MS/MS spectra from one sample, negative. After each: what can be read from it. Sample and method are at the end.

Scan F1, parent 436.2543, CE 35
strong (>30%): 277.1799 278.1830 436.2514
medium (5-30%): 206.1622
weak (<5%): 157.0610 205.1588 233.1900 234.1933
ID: Ion C23H35N2O6-, likely [M-H]- of C23H36N2O6; structure open. Class: Carboxylic acids and derivatives. The selected precursor is its M+1 isotope peak. Retention time: 588 s.

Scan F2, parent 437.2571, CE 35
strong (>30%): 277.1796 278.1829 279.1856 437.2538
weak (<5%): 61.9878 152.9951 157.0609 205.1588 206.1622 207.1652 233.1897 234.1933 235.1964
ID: Ion C23H35N2O6-, likely [M-H]- of C23H36N2O6; structure open. The selected precursor is its M+2 isotope peak. Retention time: 588 s.

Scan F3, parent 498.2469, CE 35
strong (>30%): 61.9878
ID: Tentative composition C26H35F3NO5-. This ion alone may not settle the call. Retention time: 589 s.

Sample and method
Species: Homo sapiens
Acquired on: Thermo Fusion Tribrid Orbitrap
Preparation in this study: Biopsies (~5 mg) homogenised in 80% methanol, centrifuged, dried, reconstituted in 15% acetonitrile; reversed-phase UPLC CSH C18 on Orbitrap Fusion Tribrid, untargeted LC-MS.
Clinical group: non-IBD control
Material: colon biopsy
Treatment: none (non-IBD control)
Run details: factor: Control; sample source: Biopsy
Dataset: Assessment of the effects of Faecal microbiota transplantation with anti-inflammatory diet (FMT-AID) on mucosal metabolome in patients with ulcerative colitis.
